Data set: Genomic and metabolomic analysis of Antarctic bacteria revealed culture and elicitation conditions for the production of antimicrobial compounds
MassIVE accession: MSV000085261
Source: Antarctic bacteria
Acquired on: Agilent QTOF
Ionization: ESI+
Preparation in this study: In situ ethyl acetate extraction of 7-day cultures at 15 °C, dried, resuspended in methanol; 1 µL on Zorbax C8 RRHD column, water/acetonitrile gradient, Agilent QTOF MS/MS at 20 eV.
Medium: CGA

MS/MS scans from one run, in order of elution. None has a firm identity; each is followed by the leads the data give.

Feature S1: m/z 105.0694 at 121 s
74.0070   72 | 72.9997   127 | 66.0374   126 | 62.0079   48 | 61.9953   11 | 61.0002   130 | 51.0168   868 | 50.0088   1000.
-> Ion formula C8H9+; adduct and structure open. Much of the strong signal is not assigned to this ion.

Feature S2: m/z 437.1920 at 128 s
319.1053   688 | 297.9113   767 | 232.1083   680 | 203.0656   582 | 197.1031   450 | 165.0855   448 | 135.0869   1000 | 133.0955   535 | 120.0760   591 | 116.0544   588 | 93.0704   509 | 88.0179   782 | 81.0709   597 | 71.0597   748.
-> Ion formula probably C24H30NaO6+. This scan alone may not settle the call.

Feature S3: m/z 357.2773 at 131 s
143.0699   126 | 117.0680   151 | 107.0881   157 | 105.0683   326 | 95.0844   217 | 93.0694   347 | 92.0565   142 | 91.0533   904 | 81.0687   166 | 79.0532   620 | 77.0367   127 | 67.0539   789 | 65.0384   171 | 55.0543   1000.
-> Ion formula probably C24H37O2+. Estimated probability 0.56.
Peak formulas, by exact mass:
- 55.0543 C4H7+
- 65.0384 C5H5+
- 67.0539 C5H7+
- 77.0367 C6H5+
- 79.0532 C6H7+
- 81.0687 C6H9+
- 91.0533 C7H7+
- 93.0694 C7H9+
- 95.0844 C7H11+
- 105.0683 C8H9+
- 117.0680 C9H9+

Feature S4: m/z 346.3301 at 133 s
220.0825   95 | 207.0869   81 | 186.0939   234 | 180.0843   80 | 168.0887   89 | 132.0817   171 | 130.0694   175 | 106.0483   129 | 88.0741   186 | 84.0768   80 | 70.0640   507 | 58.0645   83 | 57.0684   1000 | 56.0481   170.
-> Ion C20H44NO3+, likely [M+H]+ of C20H43NO3; structure open. Estimated probability 0.81.
Peak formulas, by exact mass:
- 56.0481 C3H6N+
- 57.0684 C4H9+
- 58.0645 C3H8N+
- 70.0640 C4H8N+
- 88.0741 C4H10NO+
- 106.0483 C3H8NO3+
Chance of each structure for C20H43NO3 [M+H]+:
- 2-[2-(2-hydroxyethoxy)ethyl-tetradecylamino]ethanol, CCCCCCCCCCCCCCN(CCO)CCOCCO, p=10%
- none of these, p=90%

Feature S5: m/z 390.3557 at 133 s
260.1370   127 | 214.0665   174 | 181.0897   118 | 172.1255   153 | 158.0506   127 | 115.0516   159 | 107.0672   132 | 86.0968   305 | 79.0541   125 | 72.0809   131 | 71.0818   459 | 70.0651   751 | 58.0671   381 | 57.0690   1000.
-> Low-mass fragments fit 86.0968 C5H12N+, 79.0541 C6H7+, 72.0809 C4H10N+, 70.0651 C4H8N+, 57.0690 C4H9+.

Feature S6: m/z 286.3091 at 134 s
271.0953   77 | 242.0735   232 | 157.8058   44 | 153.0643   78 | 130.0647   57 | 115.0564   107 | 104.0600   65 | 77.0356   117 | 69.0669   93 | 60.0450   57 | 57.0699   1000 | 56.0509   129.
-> Ion formula probably C18H40NO+. This scan alone may not settle the call. Estimated probability 0.75.
Peak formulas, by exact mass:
- 56.0509 C3H6N+
- 57.0699 C4H9+
- 60.0450 C2H6NO+

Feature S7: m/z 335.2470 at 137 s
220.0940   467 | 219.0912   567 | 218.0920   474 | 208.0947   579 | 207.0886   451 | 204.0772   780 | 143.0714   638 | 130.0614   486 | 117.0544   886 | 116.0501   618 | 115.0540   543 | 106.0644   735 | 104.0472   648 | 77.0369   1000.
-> Ion formula probably C23H31N2+. Much of the strong signal is not assigned to this ion.

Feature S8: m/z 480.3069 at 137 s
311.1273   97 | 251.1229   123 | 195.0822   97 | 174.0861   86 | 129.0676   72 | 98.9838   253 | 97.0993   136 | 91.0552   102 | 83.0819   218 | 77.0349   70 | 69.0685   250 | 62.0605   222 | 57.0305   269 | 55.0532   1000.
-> Likely the lipid LPE 18:1 (C23H46NO7P, [M+H]+). Estimated probability 0.74.
Peak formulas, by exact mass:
- 55.0532 C4H7+
- 62.0605 C2H8NO+
- 69.0685 C5H9+
- 91.0552 C7H7+
- 97.0993 C7H13+
- 98.9838 H4O4P+
- 311.1273 C12H24O7P+

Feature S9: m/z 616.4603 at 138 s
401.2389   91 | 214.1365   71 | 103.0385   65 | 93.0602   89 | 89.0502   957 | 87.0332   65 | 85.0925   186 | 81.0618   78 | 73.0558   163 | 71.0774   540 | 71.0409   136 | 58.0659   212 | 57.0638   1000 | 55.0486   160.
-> Ion formula probably C30H66NO11+. This scan alone may not settle the call. Much of the strong signal is not assigned to this ion.

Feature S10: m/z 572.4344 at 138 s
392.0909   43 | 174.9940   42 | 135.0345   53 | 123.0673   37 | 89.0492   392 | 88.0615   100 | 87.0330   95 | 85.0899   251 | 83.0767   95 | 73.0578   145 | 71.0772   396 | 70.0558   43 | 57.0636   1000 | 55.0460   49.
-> Ion formula C28H62NO10+; adduct and structure open. This scan alone may not settle the call. Much of the strong signal is not assigned to this ion.

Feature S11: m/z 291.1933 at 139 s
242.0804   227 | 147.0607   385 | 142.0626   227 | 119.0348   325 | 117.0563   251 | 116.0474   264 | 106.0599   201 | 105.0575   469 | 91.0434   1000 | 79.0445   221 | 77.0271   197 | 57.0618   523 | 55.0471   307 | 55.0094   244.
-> Ion formula probably C18H27O3+. This scan alone may not settle the call. Much of the strong signal is not assigned to this ion.

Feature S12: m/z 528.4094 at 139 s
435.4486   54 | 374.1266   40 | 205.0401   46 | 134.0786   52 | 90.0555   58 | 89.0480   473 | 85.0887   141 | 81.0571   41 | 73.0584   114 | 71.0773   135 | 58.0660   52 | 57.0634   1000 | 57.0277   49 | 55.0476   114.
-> Ion formula probably C26H58NO9+. This scan alone may not settle the call. Much of the strong signal is not assigned to this ion.

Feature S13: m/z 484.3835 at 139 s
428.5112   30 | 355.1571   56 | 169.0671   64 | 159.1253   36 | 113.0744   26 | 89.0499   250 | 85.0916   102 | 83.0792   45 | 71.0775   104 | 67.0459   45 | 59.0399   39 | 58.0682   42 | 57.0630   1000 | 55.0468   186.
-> Ion formula probably C24H54NO8+. This scan alone may not settle the call. Much of the strong signal is not assigned to this ion.

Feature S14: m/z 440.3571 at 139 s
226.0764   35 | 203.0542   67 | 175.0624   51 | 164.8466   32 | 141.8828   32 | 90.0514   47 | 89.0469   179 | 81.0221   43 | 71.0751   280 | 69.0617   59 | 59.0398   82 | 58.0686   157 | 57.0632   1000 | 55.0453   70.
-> Ion formula probably C22H50NO7+. This scan alone may not settle the call. Much of the strong signal is not assigned to this ion.

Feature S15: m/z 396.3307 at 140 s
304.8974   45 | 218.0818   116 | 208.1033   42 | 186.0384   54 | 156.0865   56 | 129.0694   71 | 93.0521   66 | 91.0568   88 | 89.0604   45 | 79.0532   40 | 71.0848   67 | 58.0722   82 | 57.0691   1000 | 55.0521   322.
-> Ion C20H46NO6+, likely [M+NH4]+ of C20H42O6; structure open. This scan alone may not settle the call. Estimated probability 0.72.
Peak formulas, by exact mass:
- 57.0691 C4H9+
- 71.0848 C5H11+
- 89.0604 C4H9O2+
- 129.0694 C10H9+
Chance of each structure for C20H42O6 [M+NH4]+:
- 2-[2-[2-[2-(2-decoxyethoxy)ethoxy]ethoxy]ethoxy]ethanol, CCCCCCCCCCOCCOCCOCCOCCOCCO, p=27%
- CCCCCCC(C)CCOCCOCCOCCOCCOCCO, p=4%
- none of these, p=69%

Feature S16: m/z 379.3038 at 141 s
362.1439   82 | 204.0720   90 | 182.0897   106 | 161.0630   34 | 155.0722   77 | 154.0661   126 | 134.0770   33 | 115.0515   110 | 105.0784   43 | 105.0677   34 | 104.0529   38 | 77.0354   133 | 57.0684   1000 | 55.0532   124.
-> Ion formula probably C20H43O6+. This ion alone may not settle the call. Estimated probability 0.75.
Peak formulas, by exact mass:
- 55.0532 C4H7+
- 57.0684 C4H9+

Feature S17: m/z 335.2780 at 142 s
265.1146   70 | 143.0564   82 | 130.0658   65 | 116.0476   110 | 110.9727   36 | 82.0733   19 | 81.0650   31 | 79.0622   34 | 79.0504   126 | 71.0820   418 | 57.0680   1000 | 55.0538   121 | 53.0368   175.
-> Ion formula probably C18H39O5+. This scan alone may not settle the call. Much of the strong signal is not assigned to this ion.

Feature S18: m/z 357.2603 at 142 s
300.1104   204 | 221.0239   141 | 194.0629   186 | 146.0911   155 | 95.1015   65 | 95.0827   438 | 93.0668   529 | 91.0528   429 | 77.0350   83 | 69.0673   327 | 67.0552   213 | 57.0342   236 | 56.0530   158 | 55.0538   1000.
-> Ion formula probably C20H37O5+. This scan alone may not settle the call. Much of the strong signal is not assigned to this ion.

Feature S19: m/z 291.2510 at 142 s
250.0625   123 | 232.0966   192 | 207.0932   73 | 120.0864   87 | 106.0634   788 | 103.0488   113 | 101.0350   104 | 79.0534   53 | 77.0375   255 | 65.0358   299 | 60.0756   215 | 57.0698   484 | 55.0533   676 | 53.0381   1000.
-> Ion formula probably C16H35O4+. This scan alone may not settle the call. Estimated probability 0.72.
Peak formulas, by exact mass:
- 53.0381 C4H5+
- 55.0533 C4H7+
- 57.0698 C4H9+
- 77.0375 C6H5+
- 79.0534 C6H7+

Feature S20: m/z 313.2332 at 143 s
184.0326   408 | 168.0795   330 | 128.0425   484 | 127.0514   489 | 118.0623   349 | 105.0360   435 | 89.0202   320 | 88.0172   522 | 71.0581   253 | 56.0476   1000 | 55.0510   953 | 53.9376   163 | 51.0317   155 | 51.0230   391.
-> Low-mass fragments fit 56.0476 C3H6N+, 51.0230 C4H3+.

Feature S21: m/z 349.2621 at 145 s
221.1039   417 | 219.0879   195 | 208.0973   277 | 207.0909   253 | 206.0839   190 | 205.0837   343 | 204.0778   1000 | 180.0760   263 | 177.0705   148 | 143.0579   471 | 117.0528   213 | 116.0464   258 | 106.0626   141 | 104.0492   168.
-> Low-mass fragments fit 117.0528 C5H9O3+, 104.0492 C7H6N+.

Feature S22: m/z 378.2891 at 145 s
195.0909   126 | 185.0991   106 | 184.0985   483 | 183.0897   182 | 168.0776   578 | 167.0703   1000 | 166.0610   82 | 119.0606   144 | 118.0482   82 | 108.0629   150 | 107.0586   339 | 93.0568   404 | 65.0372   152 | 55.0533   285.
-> Low-mass fragments fit 118.0482 C4H8NO3+, 55.0533 C4H7+.

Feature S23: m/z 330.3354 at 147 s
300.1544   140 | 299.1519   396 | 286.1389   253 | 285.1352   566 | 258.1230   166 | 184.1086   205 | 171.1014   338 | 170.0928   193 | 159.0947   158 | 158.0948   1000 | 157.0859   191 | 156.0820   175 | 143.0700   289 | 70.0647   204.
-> Ion formula C20H44NO2+; adduct and structure open. This scan alone may not settle the call. Much of the strong signal is not assigned to this ion.

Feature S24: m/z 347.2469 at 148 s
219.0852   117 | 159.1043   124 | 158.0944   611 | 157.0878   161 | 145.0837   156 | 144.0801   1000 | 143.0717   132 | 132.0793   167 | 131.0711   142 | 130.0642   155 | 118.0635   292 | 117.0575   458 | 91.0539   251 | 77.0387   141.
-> Ion formula probably C24H31N2+. Estimated probability 0.57.
Peak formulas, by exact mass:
- 77.0387 C6H5+
- 91.0539 C7H7+
- 118.0635 C8H8N+
- 130.0642 C9H8N+
- 132.0793 C9H10N+
- 144.0801 C10H10N+
- 158.0944 C11H12N+
Chance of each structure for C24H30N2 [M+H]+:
- CC1=CC(C)(C)Nc2ccc(C3(C)CC(C)(C)Nc4ccccc43)cc21, p=16%
- none of these, p=84%

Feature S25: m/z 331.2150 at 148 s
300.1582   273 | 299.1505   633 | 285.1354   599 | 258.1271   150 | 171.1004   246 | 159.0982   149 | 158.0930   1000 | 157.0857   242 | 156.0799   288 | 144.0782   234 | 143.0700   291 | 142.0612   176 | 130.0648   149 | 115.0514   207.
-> Ion formula C23H27N2+; adduct and structure open. This scan alone may not settle the call. Much of the strong signal is not assigned to this ion.

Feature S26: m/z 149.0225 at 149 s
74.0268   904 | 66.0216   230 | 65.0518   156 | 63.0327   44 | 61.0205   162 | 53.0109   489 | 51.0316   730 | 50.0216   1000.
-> Ion formula probably C8H5O3+. Much of the strong signal is not assigned to this ion.

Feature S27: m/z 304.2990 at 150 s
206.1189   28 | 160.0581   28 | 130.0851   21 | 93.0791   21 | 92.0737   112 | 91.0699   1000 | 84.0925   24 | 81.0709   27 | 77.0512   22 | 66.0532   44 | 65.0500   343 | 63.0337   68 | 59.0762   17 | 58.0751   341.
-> Ion formula C21H38N+; adduct and structure open. Much of the strong signal is not assigned to this ion.

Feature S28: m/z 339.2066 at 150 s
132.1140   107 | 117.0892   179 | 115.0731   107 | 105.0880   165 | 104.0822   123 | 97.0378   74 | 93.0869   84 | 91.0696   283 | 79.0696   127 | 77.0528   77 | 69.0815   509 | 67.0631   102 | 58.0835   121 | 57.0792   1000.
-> Ion formula probably C21H27N2O2+. This scan alone may not settle the call. Much of the strong signal is not assigned to this ion.

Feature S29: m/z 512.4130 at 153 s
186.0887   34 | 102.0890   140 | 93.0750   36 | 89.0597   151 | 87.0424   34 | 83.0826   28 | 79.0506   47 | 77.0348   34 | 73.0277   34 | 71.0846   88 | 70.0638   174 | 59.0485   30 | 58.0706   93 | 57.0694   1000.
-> Ion C26H58NO8+, likely [M+NH4]+ of C26H54O8; structure open. Estimated probability 0.75.
Peak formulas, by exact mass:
- 57.0694 C4H9+
- 71.0846 C5H11+
- 89.0597 C4H9O2+
Chance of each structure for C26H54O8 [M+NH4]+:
- Dodecylheptaglycol, CCCCCCCCCCCCOCCOCCOCCOCCOCCOCCOCCO, p=42%
- none of these, p=58%
